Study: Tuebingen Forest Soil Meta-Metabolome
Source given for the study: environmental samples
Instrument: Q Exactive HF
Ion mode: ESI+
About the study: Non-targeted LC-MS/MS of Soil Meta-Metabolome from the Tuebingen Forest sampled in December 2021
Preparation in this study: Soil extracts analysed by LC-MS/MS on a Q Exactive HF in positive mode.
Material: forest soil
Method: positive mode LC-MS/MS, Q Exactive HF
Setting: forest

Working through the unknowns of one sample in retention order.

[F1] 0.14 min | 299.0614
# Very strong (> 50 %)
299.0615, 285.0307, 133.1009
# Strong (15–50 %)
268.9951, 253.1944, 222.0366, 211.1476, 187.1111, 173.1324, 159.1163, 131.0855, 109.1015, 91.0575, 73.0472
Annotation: Formula: undetermined. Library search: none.

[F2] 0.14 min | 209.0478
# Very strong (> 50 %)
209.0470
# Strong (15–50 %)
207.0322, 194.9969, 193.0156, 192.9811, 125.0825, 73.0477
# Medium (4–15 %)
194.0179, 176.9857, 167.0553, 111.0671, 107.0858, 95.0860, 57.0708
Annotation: Formula: undetermined. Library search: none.

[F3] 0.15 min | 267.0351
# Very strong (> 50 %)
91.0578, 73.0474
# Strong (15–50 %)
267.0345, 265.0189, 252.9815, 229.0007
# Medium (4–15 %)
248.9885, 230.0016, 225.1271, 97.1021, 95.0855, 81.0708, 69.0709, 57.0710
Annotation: Formula: undetermined. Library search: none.

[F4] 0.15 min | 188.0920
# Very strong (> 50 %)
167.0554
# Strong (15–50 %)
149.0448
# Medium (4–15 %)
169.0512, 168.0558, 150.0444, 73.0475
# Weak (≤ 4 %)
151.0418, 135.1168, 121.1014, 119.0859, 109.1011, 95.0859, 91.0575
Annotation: Likely siloxane background ion. (p = 0.95)

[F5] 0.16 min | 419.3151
# Very strong (> 50 %)
149.0231 [C8H5O3+], 71.0861 [C5H11+], 57.0705 [C4H9+]
# Strong (15–50 %)
85.1016 [C6H13+]
# Medium (4–15 %)
89.9429, 72.0895
# Weak (≤ 4 %)
348.9509, 308.9658
Annotation: C26H43O4+; most likely C26H42O4 as [M+H]+. No structure assigned. Likely class: Benzene and substituted derivatives. (p = 0.98).
Possible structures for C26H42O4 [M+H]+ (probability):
  Diisononyl phthalate, CC(C)CCCCCCOC(=O)c1ccccc1C(=O)OCCCCCCC(C)C 30%
  Bis(3,5,5-trimethylhexyl) phthalate, CC(CCOC(=O)c1ccccc1C(=O)OCCC(C)CC(C)(C)C)CC(C)(C)C 5%
  bis(2,4-dimethylheptyl) benzene-1,2-dicarboxylate, CCCC(C)CC(C)COC(=O)c1ccccc1C(=O)OCC(C)CC(C)CCC 3%
  none of these 62%

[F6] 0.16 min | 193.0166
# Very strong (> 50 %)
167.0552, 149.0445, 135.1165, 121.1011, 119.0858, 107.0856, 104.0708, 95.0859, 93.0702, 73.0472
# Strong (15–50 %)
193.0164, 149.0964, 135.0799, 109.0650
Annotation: Formula: undetermined. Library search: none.

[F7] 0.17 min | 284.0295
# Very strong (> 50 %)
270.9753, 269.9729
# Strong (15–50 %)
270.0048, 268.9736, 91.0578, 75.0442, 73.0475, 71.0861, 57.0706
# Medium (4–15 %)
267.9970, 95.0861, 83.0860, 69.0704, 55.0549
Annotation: By mass alone: 83.0860 C6H11+, 75.0442 C3H7O2+, 71.0861 C5H11+, 69.0704 C5H9+. Formula: undetermined. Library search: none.

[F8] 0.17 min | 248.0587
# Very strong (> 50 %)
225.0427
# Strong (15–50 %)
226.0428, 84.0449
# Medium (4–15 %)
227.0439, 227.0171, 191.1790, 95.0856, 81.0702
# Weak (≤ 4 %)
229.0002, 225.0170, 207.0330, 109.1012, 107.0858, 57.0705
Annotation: Likely siloxane background ion. (p = 0.95)

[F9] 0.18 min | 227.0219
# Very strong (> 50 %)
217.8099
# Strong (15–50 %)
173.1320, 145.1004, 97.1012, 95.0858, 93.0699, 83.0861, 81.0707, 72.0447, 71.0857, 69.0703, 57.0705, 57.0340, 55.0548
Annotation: By mass alone: 72.0447 C3H6NO+, 71.0857 C5H11+, 69.0703 C5H9+, 57.0340 C3H5O+. Formula: undetermined. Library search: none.

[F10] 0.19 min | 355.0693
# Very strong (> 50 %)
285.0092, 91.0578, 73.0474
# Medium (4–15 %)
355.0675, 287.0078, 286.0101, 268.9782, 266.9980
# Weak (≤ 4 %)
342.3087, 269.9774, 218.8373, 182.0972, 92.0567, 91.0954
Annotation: Likely siloxane background ion. (p = 0.95)

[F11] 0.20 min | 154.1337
# Very strong (> 50 %)
154.1338 [precursor], 57.0454 [C2H5N2+]
# Strong (15–50 %)
113.1075 [C6H13N2+], 109.1014, 98.0717 [C4H8N3+], 95.0859 [C7H11+], 81.0703 [C6H9+], 69.0705 [C5H9+], 57.0704 [C4H9+]
# Medium (4–15 %)
137.0708, 109.0648, 96.0810 [C6H10N+], 67.0547 [C5H7+], 55.0549 [C4H7+]
Annotation: Tentative composition C8H16N3+. (p = 0.80)

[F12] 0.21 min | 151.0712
# Very strong (> 50 %)
90.0554 [C3H8NO2+]
# Strong (15–50 %)
73.0527, 57.0454 [C2H5N2+]
# Medium (4–15 %)
125.0597, 120.0655, 113.1073, 111.0441, 109.1012, 107.0859, 95.0860, 93.0339, 72.0449 [C3H6NO+], 60.0451 [C2H6NO+], 57.0342 [C3H5O+]
Annotation: Tentative composition C4H11N2O4+. (p = 0.80)

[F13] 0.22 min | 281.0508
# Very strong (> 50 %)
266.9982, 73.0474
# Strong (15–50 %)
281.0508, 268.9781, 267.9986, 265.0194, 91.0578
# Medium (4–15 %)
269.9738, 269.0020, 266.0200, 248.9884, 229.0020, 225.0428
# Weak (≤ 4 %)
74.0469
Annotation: Likely siloxane background ion. (p = 0.95)

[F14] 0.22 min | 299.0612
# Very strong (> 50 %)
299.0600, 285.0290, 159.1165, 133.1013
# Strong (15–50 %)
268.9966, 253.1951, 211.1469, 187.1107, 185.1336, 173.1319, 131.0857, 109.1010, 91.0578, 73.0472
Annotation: Formula: undetermined. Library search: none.

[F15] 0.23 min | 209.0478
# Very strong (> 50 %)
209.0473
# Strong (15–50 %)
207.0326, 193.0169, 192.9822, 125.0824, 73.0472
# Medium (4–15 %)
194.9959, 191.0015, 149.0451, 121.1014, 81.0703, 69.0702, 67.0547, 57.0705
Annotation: By mass alone: 81.0703 C6H9+, 69.0702 C5H9+, 67.0547 C5H7+. Formula: undetermined. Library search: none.

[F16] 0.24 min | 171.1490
# Very strong (> 50 %)
171.1490 [precursor], 89.0713 [C3H9N2O+], 72.0450 [C3H6NO+]
# Strong (15–50 %)
146.0812, 131.0857, 83.0860 [C6H11+], 57.0341 [C3H5O+]
# Medium (4–15 %)
132.0805, 132.0656, 91.0579, 88.0220, 73.0477, 55.0549 [C4H7+]
# Weak (≤ 4 %)
98.0602
Annotation: C9H19N2O+; most likely C9H18N2O as [M+H]+. No structure assigned. (p = 0.75)

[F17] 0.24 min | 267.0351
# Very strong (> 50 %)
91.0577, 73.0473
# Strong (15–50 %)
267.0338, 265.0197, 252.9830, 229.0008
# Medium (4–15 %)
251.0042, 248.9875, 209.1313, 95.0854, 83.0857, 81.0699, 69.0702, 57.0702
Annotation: By mass alone: 57.0702 C4H9+. Formula: undetermined. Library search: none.

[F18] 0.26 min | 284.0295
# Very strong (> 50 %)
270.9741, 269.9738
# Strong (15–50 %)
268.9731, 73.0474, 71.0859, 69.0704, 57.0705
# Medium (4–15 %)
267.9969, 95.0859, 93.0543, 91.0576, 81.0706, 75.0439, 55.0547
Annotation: By mass alone: 93.0543 C3H9O3+, 75.0439 C3H7O2+, 71.0859 C5H11+, 69.0704 C5H9+, 55.0547 C4H7+. Formula: undetermined. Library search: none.

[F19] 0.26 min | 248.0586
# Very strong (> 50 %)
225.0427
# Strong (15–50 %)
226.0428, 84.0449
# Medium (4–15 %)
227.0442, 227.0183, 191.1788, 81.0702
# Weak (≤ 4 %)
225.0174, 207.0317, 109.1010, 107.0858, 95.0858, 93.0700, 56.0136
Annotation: Likely siloxane background ion. (p = 0.95)

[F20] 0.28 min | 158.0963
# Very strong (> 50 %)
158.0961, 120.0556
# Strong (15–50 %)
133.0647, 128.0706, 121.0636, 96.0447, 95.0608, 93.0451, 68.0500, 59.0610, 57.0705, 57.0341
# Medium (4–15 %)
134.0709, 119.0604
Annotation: By mass alone: 68.0500 C4H6N+. Formula: undetermined. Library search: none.

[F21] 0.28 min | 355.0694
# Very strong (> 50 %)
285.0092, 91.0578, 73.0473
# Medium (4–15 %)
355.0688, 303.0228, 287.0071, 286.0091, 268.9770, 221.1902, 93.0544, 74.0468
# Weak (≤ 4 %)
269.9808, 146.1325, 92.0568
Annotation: Likely siloxane background ion. (p = 0.95)

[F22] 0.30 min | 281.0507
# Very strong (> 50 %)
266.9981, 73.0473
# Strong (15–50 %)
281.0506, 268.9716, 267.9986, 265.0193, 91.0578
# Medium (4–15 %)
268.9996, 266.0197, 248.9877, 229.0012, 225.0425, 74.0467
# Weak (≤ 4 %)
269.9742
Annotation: Likely siloxane background ion. (p = 0.95)

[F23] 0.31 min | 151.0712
# Very strong (> 50 %)
90.0554 [C3H8NO2+]
# Strong (15–50 %)
73.0528, 57.0454 [C2H5N2+]
# Medium (4–15 %)
125.0599, 120.0657, 113.1075, 111.0444, 107.0858, 98.0719, 95.0858, 93.0338, 72.0450 [C3H6NO+], 60.0451 [C2H6NO+], 57.0341 [C3H5O+]
Annotation: Tentative composition C4H11N2O4+. (p = 0.80)

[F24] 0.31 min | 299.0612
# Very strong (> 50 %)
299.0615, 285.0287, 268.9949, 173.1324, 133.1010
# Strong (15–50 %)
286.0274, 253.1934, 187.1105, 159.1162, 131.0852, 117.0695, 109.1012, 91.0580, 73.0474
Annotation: Formula: undetermined. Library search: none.

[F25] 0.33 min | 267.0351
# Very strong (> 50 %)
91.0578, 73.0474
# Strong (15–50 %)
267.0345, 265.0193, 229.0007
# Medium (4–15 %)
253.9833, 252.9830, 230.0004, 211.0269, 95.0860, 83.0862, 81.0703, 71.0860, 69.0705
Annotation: Formula: undetermined. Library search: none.

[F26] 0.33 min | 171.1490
# Very strong (> 50 %)
171.1489 [precursor], 89.0713 [C3H9N2O+], 72.0449 [C3H6NO+]
# Strong (15–50 %)
131.0853, 83.0860 [C6H11+], 57.0341 [C3H5O+]
# Medium (4–15 %)
146.0808, 132.0803, 132.0653, 118.0651, 91.0577, 88.0219, 73.0474, 55.0548 [C4H7+]
Annotation: C9H19N2O+; most likely C9H18N2O as [M+H]+. No structure assigned. (p = 0.75)

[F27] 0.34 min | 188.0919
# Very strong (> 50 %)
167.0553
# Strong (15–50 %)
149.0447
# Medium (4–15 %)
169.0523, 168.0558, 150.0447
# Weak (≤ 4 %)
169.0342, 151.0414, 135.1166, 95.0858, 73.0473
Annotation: Likely siloxane background ion. (p = 0.95)

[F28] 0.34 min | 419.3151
# Very strong (> 50 %)
149.0233 [C8H5O3+], 71.0861 [C5H11+]
# Strong (15–50 %)
85.1017 [C6H13+], 57.0705 [C4H9+]
# Medium (4–15 %)
291.7179, 262.2609, 150.0268, 72.0895, 58.0739
# Weak (≤ 4 %)
104.1309
Annotation: C26H43O4+; most likely C26H42O4 as [M+H]+. No structure assigned. Likely class: Benzene and substituted derivatives. (p = 0.98).
Possible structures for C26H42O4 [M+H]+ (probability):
  Diisononyl phthalate, CC(C)CCCCCCOC(=O)c1ccccc1C(=O)OCCCCCCC(C)C 30%
  Bis(3,5,5-trimethylhexyl) phthalate, CC(CCOC(=O)c1ccccc1C(=O)OCCC(C)CC(C)(C)C)CC(C)(C)C 5%
  bis(2,4-dimethylheptyl) benzene-1,2-dicarboxylate, CCCC(C)CC(C)COC(=O)c1ccccc1C(=O)OCC(C)CC(C)CCC 3%
  none of these 62%

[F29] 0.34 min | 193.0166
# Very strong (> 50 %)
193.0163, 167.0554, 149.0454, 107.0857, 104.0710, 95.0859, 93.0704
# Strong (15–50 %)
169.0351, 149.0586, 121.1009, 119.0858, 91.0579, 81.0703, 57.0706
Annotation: Likely inorganic or metal-containing ion. A better scan would help confirm this. (p = 0.78)
